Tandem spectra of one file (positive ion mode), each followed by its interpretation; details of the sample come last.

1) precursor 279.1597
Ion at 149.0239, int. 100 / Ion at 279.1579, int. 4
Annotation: Likely formula C16H22O4 ([M+H]+, ion C16H23O4+). (p = 0.87). Retention time: 20.9 min.
Fragment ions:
  149.0239: C8H5O3+
  279.1579: C16H23O4+ (precursor)
Ranked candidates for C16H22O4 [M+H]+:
  Diisobutyl phthalate, CC(C)COC(=O)c1ccccc1C(=O)OCC(C)C: 30%
  Dibutyl phthalate, CCCCOC(=O)c1ccccc1C(=O)OCCCC: 6%
  Octyl hydrogen phthalate, CCCCCCCCOC(=O)c1ccccc1C(=O)O: 6%
  other: 58%

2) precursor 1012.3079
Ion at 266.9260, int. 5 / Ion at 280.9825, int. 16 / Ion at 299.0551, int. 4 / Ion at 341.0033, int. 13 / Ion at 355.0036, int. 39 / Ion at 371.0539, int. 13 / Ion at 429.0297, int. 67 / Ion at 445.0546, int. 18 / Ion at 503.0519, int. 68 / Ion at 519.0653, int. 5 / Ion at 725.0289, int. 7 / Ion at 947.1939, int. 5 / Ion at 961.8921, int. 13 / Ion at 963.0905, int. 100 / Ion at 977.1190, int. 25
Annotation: Likely siloxane background ion. A better scan would help confirm this. (p = 0.93). Retention time: 21.5 min.

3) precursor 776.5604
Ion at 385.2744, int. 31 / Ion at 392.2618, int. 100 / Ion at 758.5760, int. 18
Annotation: Tentative composition C45H79NO7P+. A better scan would help confirm this. Retention time: 21.3 min.

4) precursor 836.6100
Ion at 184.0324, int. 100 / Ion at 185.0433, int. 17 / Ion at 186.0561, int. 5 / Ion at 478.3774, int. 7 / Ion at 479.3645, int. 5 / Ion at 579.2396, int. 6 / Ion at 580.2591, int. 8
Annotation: Likely the lipid PC 40:6 (C48H84NO8P, [M+H]+). What was isolated is the M+2 isotope of that ion. (p = 0.80). Retention time: 20.1 min.

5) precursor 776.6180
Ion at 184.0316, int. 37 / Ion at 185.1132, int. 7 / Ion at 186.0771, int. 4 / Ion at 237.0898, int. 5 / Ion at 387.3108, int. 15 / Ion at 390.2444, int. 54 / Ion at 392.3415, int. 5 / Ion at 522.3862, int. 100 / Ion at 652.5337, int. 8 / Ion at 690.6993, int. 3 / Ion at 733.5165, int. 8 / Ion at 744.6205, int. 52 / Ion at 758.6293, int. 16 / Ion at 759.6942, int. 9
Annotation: Tentative composition C43H87NO8P+. Retention time: 20.9 min.

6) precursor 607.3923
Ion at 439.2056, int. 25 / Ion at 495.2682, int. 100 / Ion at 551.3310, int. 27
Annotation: Likely formula C38H55O4P ([M+H]+, ion C38H56O4P+). Class: Organic phosphoric acids and derivatives. (p = 0.88). Retention time: 21.0 min.
Fragment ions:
  439.2056: C26H32O4P+
  495.2682: C30H40O4P+
  551.3310: C34H48O4P+ (loss of C4H8)
Ranked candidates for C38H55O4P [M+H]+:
  CC(C)(C)c1ccc(OP(=O)(Oc2ccc(C(C)(C)C)cc2C(C)(C)C)Oc2ccc(C(C)(C)C)cc2C(C)(C)C)cc1 (in silico): 16%
  (2-tert-butylphenyl) bis(2,4-ditert-butylphenyl) phosphate, CC(C)(C)c1ccc(OP(=O)(Oc2ccccc2C(C)(C)C)Oc2ccc(C(C)(C)C)cc2C(C)(C)C)c(C(C)(C)C)c1: 4%
  other: 80%

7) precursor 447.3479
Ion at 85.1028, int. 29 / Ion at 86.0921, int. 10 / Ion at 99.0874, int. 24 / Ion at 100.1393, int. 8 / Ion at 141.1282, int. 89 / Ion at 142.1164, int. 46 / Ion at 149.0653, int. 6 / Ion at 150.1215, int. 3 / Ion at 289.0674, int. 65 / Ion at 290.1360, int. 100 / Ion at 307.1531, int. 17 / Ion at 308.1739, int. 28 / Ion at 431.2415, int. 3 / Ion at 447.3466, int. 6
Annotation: Tentative composition C28H47O4+. Much of the strong signal is not assigned to this ion. Retention time: 20.8 min.

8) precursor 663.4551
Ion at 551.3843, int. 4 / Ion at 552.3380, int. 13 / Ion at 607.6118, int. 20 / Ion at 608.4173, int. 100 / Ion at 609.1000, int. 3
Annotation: [M+H]+ of C42H63O4P, probably Tris(2,4-di-tert-butylphenyl)phosphate, CC(C)(C)c1ccc(OP(=O)(Oc2ccc(C(C)(C)C)cc2C(C)(C)C)Oc2ccc(C(C)(C)C)cc2C(C)(C)C)c(C(C)(C)C)c1. A better scan would help confirm this. (p = 0.78). Retention time: 21.1 min.
Fragment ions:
  552.3380: C34H49O4P+•
Ranked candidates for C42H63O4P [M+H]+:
  Tris(2,4-di-tert-butylphenyl)phosphate, CC(C)(C)c1ccc(OP(=O)(Oc2ccc(C(C)(C)C)cc2C(C)(C)C)Oc2ccc(C(C)(C)C)cc2C(C)(C)C)c(C(C)(C)C)c1: 78%
  other: 22%

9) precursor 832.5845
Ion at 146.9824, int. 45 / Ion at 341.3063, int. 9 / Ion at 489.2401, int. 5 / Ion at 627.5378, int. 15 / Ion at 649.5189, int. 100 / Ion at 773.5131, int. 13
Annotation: A weak lead: PC 38:4, C46H84NO8P, [M+Na]+. (p = 0.50). Retention time: 20.5 min.
Fragment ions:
  146.9824: C2H5NaO4P+
  341.3063: C21H41O3+
  489.2401: C25H39NaO6P+
  627.5378: C41H71O4+
  773.5131: C43H75NaO8P+ (loss of C3H9N)

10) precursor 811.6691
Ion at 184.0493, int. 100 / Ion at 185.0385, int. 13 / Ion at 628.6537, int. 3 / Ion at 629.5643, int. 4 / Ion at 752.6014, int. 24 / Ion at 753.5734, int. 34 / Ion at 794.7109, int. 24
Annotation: Likely the lipid SM 42:3;O2 (C47H91N2O6P, [M+H]+). A better scan would help confirm this. (p = 0.76). Retention time: 22.0 min.

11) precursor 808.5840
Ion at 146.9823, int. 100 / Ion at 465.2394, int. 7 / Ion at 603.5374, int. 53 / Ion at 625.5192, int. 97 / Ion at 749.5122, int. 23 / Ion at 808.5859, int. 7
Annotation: Tentative composition C44H84NNaO8P+. (p = 0.77). Retention time: 20.7 min.
Fragment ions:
  146.9823: C2H5NaO4P+
  465.2394: C23H39NaO6P+
  603.5374: C39H71O4+
  749.5122: C41H75NaO8P+ (loss of C3H9N)
  808.5859: C44H84NNaO8P+ (precursor)

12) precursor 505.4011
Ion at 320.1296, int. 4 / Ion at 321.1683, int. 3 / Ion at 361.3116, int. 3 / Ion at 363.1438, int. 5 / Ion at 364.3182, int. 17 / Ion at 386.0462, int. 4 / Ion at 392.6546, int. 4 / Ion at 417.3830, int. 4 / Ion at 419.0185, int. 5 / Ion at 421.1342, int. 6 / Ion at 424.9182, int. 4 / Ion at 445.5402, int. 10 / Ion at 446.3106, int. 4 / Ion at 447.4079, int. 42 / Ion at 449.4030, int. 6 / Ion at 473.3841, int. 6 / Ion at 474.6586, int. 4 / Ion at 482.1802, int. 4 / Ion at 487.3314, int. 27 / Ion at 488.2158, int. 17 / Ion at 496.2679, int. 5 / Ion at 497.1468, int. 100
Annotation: Tentative composition C30H53N2O4+. A better scan would help confirm this. Retention time: 20.6 min.

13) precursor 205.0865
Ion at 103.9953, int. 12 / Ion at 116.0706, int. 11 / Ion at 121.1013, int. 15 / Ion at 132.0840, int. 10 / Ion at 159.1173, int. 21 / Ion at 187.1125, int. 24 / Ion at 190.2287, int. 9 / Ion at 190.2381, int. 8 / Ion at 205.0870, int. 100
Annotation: Tentative composition C12H13O3+. A better scan would help confirm this. Retention time: 20.7 min.

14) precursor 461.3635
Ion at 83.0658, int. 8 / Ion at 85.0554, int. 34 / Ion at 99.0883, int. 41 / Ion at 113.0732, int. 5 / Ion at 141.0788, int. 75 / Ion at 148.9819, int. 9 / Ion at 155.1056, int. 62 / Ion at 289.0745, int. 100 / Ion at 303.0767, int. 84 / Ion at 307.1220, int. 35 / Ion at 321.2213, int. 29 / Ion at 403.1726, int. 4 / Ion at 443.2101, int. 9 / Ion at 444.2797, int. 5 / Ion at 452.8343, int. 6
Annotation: Ion formula C29H49O4+; adduct and structure open. A better scan would help confirm this. Much of the strong signal is not assigned to this ion. Retention time: 20.9 min.

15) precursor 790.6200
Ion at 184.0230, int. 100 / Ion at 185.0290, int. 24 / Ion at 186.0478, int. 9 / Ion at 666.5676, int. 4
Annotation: Tentative composition C47H84NO8+. A better scan would help confirm this. Retention time: 22.0 min.

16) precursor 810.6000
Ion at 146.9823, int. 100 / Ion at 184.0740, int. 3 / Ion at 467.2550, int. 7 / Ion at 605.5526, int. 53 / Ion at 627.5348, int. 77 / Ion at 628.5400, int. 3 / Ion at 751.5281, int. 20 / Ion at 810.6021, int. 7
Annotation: Ion formula C44H86NNaO8P+; adduct and structure open. A better scan would help confirm this. (p = 0.92). Retention time: 21.9 min.
Fragment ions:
  146.9823: C2H5NaO4P+
  467.2550: C23H41NaO6P+
  751.5281: C41H77NaO8P+ (loss of C3H9N)
  810.6021: C44H86NNaO8P+ (precursor)

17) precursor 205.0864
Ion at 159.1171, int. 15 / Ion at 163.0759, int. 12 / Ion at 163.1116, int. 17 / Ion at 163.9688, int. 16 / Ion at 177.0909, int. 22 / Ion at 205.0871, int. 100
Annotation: Tentative composition C12H13O3+. Retention time: 21.8 min.

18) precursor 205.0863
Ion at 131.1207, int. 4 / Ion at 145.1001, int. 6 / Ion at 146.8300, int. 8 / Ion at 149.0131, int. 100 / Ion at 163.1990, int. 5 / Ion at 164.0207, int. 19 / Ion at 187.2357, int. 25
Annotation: Tentative composition C12H13O3+. A better scan would help confirm this. Much of the strong signal is not assigned to this ion. Retention time: 21.3 min.

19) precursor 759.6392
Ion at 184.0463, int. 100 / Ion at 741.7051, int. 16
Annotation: Tentative composition C43H88N2O6P+. A better scan would help confirm this. Retention time: 22.0 min.

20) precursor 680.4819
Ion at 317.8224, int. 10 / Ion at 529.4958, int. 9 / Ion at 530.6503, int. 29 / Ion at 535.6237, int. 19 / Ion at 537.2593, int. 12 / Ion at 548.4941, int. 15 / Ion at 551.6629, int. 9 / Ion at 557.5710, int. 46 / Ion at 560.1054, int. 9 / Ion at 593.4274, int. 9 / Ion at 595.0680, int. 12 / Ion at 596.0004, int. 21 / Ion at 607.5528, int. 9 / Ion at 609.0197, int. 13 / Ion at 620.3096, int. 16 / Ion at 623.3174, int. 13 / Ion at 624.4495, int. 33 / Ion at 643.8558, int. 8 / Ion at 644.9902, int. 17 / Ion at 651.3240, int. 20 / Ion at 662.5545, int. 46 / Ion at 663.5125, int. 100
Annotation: Tentative composition C42H67NO4P+. Another ion of the same compound would help confirm this. Retention time: 21.0 min.

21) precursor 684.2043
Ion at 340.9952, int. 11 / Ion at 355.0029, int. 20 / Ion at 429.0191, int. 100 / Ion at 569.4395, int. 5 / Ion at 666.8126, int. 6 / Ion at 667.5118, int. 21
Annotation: Likely siloxane background ion. A better scan would help confirm this. (p = 0.93). Retention time: 21.7 min.

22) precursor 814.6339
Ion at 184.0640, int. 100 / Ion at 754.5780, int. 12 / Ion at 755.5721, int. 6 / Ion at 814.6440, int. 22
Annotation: Tentative composition C46H89NO8P+. A better scan would help confirm this. Retention time: 21.9 min.

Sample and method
Source: Homo sapiens
Instrument: LTQ Velos ETD
Study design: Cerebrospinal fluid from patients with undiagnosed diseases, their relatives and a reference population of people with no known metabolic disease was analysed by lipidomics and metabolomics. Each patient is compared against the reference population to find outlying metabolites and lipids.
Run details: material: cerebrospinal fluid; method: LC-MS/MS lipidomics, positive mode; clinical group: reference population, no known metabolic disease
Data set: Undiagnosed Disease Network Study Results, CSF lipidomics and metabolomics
